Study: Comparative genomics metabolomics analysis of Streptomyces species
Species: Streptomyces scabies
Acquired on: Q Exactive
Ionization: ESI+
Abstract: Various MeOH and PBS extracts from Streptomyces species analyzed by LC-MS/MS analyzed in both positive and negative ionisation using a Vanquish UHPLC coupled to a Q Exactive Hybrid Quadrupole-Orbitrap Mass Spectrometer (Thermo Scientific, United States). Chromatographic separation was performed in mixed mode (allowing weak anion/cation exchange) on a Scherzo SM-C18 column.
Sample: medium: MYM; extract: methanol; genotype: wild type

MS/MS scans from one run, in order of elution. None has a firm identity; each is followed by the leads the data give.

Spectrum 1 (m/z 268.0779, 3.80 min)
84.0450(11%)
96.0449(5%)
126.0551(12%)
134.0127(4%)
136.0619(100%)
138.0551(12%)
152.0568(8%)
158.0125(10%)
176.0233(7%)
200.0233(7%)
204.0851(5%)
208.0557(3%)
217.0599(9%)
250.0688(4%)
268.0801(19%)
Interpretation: By mass alone: 138.0551 C7H8NO2+, 136.0619 C5H6N5+, 126.0551 C6H8NO2+, 84.0450 C4H6NO+. Commonly read as 136.0619 (protonated adenine), though other structures fit.

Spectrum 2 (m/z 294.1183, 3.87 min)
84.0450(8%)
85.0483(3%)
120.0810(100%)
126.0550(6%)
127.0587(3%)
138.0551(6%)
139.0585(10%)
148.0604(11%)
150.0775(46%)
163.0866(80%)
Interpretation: The ion is C11H20NO8+. This scan alone may not settle the call.

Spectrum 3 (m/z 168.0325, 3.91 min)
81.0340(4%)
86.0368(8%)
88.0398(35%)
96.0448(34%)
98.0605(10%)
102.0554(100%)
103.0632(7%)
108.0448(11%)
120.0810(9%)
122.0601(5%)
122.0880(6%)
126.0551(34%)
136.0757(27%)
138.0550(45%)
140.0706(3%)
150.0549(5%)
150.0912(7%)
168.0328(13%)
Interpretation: By mass alone: 102.0554 C4H8NO2+, 88.0398 C3H6NO2+.

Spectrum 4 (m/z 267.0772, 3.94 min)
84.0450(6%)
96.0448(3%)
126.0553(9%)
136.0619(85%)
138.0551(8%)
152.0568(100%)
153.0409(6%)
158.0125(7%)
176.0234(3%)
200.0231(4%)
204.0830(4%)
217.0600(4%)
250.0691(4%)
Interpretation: Ion formula probably C10H16N2NaO3S+. Likely class: Carboxylic acids and derivatives. Another ion of the same compound would help confirm this.
Peaks: m/z 84.0450 C4H6NO+ | m/z 126.0553 C6H8NO2+ | m/z 138.0551 C7H8NO2+

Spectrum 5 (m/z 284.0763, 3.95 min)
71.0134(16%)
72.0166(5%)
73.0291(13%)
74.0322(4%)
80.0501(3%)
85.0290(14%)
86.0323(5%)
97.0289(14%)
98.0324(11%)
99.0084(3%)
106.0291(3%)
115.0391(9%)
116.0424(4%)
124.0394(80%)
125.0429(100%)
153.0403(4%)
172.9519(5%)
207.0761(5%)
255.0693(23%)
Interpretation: By mass alone: 124.0394 C6H6NO2+, 115.0391 C5H7O3+, 97.0289 C5H5O2+, 85.0290 C4H5O2+.

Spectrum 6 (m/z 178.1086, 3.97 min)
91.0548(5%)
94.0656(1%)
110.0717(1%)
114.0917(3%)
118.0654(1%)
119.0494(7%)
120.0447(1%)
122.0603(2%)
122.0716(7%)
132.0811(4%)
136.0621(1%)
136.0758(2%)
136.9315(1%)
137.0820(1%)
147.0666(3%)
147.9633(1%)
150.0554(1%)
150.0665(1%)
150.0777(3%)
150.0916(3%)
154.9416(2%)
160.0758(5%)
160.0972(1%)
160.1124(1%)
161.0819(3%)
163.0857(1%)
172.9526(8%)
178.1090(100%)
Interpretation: Likely formula C8H11N5 ([M+H]+, ion C8H12N5+).

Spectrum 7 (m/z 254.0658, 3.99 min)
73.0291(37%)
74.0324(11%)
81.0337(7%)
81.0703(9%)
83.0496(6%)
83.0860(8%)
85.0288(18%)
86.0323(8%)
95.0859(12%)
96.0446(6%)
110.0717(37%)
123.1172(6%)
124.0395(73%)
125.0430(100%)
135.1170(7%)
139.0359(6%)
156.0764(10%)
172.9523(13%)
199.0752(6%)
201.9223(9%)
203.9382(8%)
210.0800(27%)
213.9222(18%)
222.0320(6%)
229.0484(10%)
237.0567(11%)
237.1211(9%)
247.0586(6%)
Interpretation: By mass alone: 124.0395 C6H6NO2+, 96.0446 C5H6NO+, 95.0859 C7H11+, 85.0288 C4H5O2+, 83.0496 C5H7O+, 81.0703 C6H9+, 81.0337 C5H5O+.

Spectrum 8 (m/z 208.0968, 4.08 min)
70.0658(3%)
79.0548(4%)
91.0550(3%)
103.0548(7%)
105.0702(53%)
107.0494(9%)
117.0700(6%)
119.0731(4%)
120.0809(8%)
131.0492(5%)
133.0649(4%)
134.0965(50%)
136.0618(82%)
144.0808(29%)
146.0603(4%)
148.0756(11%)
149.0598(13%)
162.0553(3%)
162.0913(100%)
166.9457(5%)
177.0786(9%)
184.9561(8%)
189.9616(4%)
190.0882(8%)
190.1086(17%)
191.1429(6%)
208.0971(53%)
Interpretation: Likely formula C11H13NO3 ([M+H]+, ion C11H14NO3+).
Peaks: m/z 103.0548 C8H7+ | m/z 105.0702 C8H9+ | m/z 107.0494 C7H7O+ | m/z 117.0700 C9H9+ loss of C2H5NO3 | m/z 120.0809 C8H10N+ loss of C3H4O3 | m/z 131.0492 C9H7O+ loss of C2H7NO2 | m/z 133.0649 C9H9O+ loss of C2H5NO2 | m/z 134.0965 C9H12N+ loss of C2H2O3 | m/z 144.0808 C10H10N+ loss of CH2O2 + H2O | m/z 148.0756 C9H10NO+ loss of C2H4O2 | m/z 149.0598 C9H9O2+ loss of C2H5NO | m/z 162.0913 C10H12NO+ loss of CH2O2 | m/z 208.0971 C11H14NO3+ precursor
